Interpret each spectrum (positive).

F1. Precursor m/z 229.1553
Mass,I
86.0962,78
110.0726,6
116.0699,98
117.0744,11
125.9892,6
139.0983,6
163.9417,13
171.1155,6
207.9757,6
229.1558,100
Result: Likely formula C11H20N2O3 ([M+H]+, ion C11H21N2O3+). Class: Carboxylic acids and derivatives. This scan alone may not settle the call. Retention time: 110 s.
Structure candidates for C11H20N2O3 [M+H]+, most likely first: 0.09 H-Ile-Pro-OH, CCC(C)C(N)C(=O)N1CCCC1C(=O)O | 0.07 Leucylproline, CC(C)CC(N)C(=O)N1CCCC1C(=O)O | 0.84 other
Fragment ions: 229.1558: C11H21N2O3+ (precursor) | 116.0699: C5H10NO2+ (loss of C6H11NO) | 86.0962: C5H12N+ (loss of C6H9NO3)

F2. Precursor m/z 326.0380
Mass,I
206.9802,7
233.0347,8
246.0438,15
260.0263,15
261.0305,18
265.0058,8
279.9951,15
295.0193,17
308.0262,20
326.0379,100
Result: [M+H]+ of C11H11N5O3S2, probably Urothion, CSc1c(C(O)CO)sc2nc3nc(N)[nH]c(=O)c3nc12. Retention time: 122 s.
Structure candidates for C11H11N5O3S2 [M+H]+, most likely first: 0.83 Urothion, CSc1c(C(O)CO)sc2nc3nc(N)[nH]c(=O)c3nc12 | 0.17 other
Fragment ions: 326.0379: C11H12N5O3S2+ (precursor) | 308.0262: C11H10N5O2S2+ (loss of H2O) | 295.0193: C10H9N5O2S2+• | 279.9951: C9H6N5O2S2+ (loss of C2H6O) | 261.0305: C10H7N5O2S+• | 260.0263: C7H10N5O2S2+ (loss of C4H2O) | 246.0438: C10H8N5OS+ (loss of CH4O2S)

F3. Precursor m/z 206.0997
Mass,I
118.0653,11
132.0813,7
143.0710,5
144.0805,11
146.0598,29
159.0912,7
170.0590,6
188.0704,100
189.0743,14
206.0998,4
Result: By mass alone: 144.0805 C10H10N+, 132.0813 C9H10N+, 118.0653 C8H8N+. Formula: undetermined. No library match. Retention time: 90 s.

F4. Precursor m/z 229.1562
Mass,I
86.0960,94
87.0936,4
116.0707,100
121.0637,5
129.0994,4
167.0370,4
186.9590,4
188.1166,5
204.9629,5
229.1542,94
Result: By mass alone: 116.0707 C5H10NO2+, 86.0960 C5H12N+. Formula: undetermined. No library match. Retention time: 107 s.

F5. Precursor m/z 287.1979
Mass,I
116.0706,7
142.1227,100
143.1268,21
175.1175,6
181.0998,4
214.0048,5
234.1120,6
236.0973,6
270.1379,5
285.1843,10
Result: By mass alone: 142.1227 C8H16NO+, 116.0706 C5H10NO2+. Formula: undetermined. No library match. Retention time: 125 s.

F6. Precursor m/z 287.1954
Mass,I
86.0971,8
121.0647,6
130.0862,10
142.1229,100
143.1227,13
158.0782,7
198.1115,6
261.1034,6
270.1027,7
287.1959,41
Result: Best ion formula, uncertain: C14H27N2O4+. This scan alone may not settle the call. Retention time: 127 s.
Fragment ions: 287.1959: C14H27N2O4+ (precursor) | 198.1115: C10H16NO3+ (loss of C4H11NO) | 142.1229: C8H16NO+ (loss of C6H11NO3) | 130.0862: C6H12NO2+ (loss of C8H15NO2) | 121.0647: C8H9O+ (loss of C6H18N2O3) | 86.0971: C5H12N+

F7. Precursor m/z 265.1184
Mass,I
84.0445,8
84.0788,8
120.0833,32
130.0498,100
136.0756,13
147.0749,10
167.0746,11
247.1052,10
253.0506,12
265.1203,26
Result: [M+H]+ of C13H16N2O4; best candidate, uncertain: Phenylacetylglutamine, NC(=O)CCC(NC(=O)Cc1ccccc1)C(=O)O. Retention time: 127 s.
Structure candidates for C13H16N2O4 [M+H]+, most likely first: 0.58 Phenylacetylglutamine, NC(=O)CCC(NC(=O)Cc1ccccc1)C(=O)O | 0.42 other
Fragment ions: 265.1203: C13H17N2O4+ (precursor) | 136.0756: C8H10NO+ (loss of C5H7NO3) | 130.0498: C5H8NO3+ (loss of C8H9NO) | 84.0445: C4H6NO+ (loss of C9H11NO3)

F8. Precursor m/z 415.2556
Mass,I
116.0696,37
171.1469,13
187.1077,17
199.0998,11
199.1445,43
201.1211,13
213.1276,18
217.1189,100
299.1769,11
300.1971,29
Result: Best ion formula, uncertain: C19H35N4O6+. Retention time: 127 s.
Fragment ions: 217.1189: C9H17N2O4+ (loss of C10H18N2O2) | 213.1276: C15H17O+ | 199.1445: C10H19N2O2+ | 199.0998: C13H13NO+• | 187.1077: C8H15N2O3+ | 116.0696: C5H10NO2+

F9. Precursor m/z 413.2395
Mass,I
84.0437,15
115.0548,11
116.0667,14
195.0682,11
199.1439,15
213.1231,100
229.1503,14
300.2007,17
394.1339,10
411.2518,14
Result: Best ion formula, uncertain: C19H33N4O6+. Retention time: 126 s.
Fragment ions: 213.1231: C10H17N2O3+ | 199.1439: C10H19N2O2+ | 195.0682: C13H9NO+• | 115.0548: C9H7+ | 84.0437: C4H6NO+

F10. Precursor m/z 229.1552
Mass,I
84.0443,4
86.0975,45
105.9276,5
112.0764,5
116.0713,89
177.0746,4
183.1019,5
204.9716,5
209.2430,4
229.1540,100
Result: Likely formula C11H20N2O3 ([M+H]+, ion C11H21N2O3+). This scan alone may not settle the call. Retention time: 109 s.
Structure candidates for C11H20N2O3 [M+H]+, most likely first: 0.17 H-Ile-Pro-OH, CCC(C)C(N)C(=O)N1CCCC1C(=O)O | 0.13 Leucylproline, CC(C)CC(N)C(=O)N1CCCC1C(=O)O | 0.70 other
Fragment ions: 229.1540: C11H21N2O3+ (precursor) | 183.1019: C10H15O3+ (loss of CH6N2) | 116.0713: C5H10NO2+ (loss of C6H11NO) | 112.0764: C6H10NO+ (loss of C5H11NO2) | 84.0443: C4H6NO+ (loss of C7H15NO2)

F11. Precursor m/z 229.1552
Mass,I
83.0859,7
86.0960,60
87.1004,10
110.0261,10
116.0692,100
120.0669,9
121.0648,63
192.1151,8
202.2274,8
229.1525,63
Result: By mass alone: 121.0648 C8H9O+, 86.0960 C5H12N+, 83.0859 C6H11+. Formula: undetermined. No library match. Retention time: 95 s.

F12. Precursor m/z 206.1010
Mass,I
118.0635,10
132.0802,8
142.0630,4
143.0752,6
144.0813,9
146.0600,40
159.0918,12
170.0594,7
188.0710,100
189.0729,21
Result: By mass alone: 144.0813 C10H10N+, 132.0802 C9H10N+. Formula: undetermined. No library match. Retention time: 86 s.

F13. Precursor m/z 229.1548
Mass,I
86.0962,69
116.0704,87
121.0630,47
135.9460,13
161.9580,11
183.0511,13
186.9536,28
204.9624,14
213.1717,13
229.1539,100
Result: Likely formula C11H20N2O3 ([M+H]+, ion C11H21N2O3+). Retention time: 97 s.

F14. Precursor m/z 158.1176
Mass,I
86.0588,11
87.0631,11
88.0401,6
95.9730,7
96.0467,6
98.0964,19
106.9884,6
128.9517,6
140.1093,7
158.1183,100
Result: Ion formula C8H16NO2+; adduct and structure open. Retention time: 76 s.

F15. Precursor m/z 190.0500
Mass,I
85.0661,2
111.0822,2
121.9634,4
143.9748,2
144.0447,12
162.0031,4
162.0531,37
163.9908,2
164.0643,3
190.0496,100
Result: Likely formula C10H7NO3 ([M+H]+, ion C10H8NO3+). Retention time: 110 s.

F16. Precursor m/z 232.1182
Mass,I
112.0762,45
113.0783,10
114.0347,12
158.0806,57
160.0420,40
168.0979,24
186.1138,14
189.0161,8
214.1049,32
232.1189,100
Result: Best ion formula, uncertain: C10H18NO5+. Retention time: 127 s.

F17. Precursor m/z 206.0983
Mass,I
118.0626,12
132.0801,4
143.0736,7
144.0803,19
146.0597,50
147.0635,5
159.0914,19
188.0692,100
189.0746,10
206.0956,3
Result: By mass alone: 144.0803 C10H10N+. Formula: undetermined. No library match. Retention time: 85 s.

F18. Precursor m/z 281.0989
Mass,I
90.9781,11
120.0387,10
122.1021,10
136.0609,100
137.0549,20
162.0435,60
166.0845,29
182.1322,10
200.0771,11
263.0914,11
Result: [M+H]+ of C10H12N6O4; best candidate, uncertain: 3-hydroxy-2-(7H-purin-6-ylcarbamoylamino)butanoic acid, CC(O)C(NC(=O)Nc1ncnc2nc[nH]c12)C(=O)O. This scan alone may not settle the call. Retention time: 103 s.
Structure candidates for C10H12N6O4 [M+H]+, most likely first: 0.59 3-hydroxy-2-(7H-purin-6-ylcarbamoylamino)butanoic acid, CC(O)C(NC(=O)Nc1ncnc2nc[nH]c12)C(=O)O | 0.41 other
Fragment ions: 200.0771: C6H10N5O3+ (loss of C4H3NO) | 166.0845: C7H10N4O+• | 137.0549: C3H9N2O4+ (loss of C7H4N4)

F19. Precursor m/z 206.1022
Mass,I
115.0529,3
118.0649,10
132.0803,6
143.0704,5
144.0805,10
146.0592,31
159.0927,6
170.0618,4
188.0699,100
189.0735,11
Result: By mass alone: 143.0704 C7H11O3+. Formula: undetermined. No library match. Retention time: 88 s.

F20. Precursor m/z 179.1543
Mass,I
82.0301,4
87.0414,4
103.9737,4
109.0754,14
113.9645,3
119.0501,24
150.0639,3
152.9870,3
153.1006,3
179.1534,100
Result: Best ion formula, uncertain: C11H19N2+. The call may need more than this one scan. Retention time: 121 s.

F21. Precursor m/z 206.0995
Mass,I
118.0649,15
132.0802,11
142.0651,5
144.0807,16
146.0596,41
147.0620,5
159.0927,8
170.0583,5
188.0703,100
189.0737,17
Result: By mass alone: 144.0807 C10H10N+, 132.0802 C9H10N+, 118.0649 C8H8N+. Formula: undetermined. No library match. Retention time: 87 s.

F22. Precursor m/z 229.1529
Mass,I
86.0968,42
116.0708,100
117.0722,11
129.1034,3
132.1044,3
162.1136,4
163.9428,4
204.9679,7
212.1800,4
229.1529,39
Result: By mass alone: 116.0708 C5H10NO2+, 86.0968 C5H12N+. Formula: undetermined. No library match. Retention time: 112 s.

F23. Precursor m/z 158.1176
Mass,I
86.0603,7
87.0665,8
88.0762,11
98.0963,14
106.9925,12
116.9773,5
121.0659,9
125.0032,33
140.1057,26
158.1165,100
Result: Ion formula C8H16NO2+; adduct and structure open. Retention time: 79 s.

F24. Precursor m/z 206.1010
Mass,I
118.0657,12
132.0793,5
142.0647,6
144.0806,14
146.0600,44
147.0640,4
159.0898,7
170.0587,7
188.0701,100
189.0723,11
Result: By mass alone: 144.0806 C10H10N+, 118.0657 C8H8N+. Formula: undetermined. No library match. Retention time: 90 s.

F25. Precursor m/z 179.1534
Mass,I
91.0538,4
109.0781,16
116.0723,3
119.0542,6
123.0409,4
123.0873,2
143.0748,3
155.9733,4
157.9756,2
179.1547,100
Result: By mass alone: 91.0538 C7H7+. Formula: undetermined. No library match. Retention time: 123 s.

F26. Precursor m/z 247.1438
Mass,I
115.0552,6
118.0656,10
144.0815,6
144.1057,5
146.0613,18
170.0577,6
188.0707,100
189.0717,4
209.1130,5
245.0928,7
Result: Ion formula C14H19N2O2+; adduct and structure open. Class: Carboxylic acids and derivatives. This scan alone may not settle the call. Retention time: 114 s.
Fragment ions: 188.0707: C11H10NO2+ (loss of C3H9N) | 144.0815: C10H10N+ (loss of C4H9NO2) | 118.0656: C8H8N+ (loss of C6H11NO2)

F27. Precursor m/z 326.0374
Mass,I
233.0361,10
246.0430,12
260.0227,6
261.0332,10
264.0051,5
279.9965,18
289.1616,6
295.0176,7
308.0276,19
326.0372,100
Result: Best ion formula, uncertain: C11H12N5O3S2+. This scan alone may not settle the call. Retention time: 123 s.

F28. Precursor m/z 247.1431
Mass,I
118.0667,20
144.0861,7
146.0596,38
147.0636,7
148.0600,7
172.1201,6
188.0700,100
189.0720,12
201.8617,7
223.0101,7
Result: Best ion formula, uncertain: C14H19N2O2+. This scan alone may not settle the call. Retention time: 113 s.
Fragment ions: 188.0700: C11H10NO2+ (loss of C3H9N) | 146.0596: C9H8NO+ (loss of C5H11NO)

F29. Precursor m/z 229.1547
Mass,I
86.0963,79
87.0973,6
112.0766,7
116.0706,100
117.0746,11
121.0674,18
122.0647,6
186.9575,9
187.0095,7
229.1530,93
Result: Formula candidates: C11H21N2O3+ (score 0.58, explains 30%). If right, neutral C11H20N2O3, [M+H]+. If C11H21N2O3+: peaks explained: 116.0706 C5H10NO2+, 112.0766 C6H10NO+, 86.0963 C5H12N+. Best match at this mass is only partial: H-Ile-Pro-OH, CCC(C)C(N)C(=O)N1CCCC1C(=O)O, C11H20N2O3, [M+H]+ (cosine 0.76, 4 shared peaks). Retention time: 101 s.

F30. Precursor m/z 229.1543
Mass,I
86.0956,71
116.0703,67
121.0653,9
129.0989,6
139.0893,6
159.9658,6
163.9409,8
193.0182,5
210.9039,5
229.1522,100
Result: By mass alone: 116.0703 C5H10NO2+. Formula: undetermined. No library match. Retention time: 103 s.

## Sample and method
Organism: Homo sapiens
Acquired on: maXis impact HD
Material: stool (fecal swab)
Extract: 90% ethanol-water
Method: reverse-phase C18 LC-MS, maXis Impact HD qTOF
Study: American Gut Phase 1 - Metabolomics
